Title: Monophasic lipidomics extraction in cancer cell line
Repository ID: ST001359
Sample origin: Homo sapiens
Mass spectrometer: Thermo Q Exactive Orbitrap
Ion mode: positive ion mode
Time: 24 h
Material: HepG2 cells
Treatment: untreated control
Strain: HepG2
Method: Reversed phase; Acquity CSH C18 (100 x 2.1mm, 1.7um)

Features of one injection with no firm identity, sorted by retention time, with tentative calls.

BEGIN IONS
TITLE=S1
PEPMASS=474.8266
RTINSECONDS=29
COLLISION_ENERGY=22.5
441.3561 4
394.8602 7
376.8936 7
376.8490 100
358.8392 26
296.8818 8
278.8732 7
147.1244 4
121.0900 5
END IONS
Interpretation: Reads as inorganic or metal-containing ion. Confidence 0.80.

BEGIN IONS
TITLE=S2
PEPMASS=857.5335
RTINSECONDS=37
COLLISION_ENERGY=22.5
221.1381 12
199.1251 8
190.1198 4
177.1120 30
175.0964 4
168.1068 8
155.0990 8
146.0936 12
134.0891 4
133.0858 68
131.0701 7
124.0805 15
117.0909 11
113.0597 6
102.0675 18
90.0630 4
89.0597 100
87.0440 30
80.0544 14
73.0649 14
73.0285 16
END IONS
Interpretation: Fragments with one fitting formula: 89.0597 C4H9O2+, 87.0440 C4H7O2+, 73.0285 C3H5O2+. Often a marker: 89.0597 (polyethylene glycol unit); isomers are possible. The spectrum may be mixed.

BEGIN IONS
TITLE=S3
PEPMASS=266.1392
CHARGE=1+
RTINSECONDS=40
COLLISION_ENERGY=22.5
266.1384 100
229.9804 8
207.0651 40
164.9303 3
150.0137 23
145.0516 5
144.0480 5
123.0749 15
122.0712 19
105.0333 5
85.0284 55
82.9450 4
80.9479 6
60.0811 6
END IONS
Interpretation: Mass differences fit C3H9N to 207.0651. Fragments with one fitting formula: 85.0284 C4H5O2+, 60.0811 C3H10N+. Often a marker: 85.0284 (the acylcarnitine marker); isomers are possible.

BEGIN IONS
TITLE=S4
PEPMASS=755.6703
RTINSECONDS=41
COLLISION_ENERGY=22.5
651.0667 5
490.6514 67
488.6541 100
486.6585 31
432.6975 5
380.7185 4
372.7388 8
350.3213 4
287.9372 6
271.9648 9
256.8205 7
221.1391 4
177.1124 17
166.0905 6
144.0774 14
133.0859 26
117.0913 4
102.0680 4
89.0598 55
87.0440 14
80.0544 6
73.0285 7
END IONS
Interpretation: Fragments with one fitting formula: 89.0598 C4H9O2+, 87.0440 C4H7O2+, 73.0285 C3H5O2+. Often a marker: 89.0598 (polyethylene glycol unit); isomers are possible.

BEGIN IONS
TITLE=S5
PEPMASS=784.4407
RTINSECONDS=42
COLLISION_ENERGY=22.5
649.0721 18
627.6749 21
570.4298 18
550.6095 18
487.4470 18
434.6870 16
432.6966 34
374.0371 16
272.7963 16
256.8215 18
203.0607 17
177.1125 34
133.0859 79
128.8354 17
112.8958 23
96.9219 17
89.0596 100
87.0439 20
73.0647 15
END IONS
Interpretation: Fragments with one fitting formula: 89.0596 C4H9O2+, 87.0439 C4H7O2+. Often a marker: 89.0596 (polyethylene glycol unit); isomers are possible.

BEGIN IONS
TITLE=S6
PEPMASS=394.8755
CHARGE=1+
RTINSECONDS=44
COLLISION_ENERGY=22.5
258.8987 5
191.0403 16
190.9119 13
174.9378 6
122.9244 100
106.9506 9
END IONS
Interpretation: Reads as inorganic or metal-containing ion. Confidence 0.80.

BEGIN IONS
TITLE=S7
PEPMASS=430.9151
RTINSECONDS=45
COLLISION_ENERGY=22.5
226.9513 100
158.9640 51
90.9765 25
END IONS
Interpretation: Reads as inorganic or metal-containing ion. Confidence 0.80.

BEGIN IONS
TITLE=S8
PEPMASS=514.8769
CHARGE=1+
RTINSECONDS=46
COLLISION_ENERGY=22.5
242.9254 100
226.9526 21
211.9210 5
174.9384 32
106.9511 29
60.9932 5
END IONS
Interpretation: Reads as inorganic or metal-containing ion. Confidence 0.80.
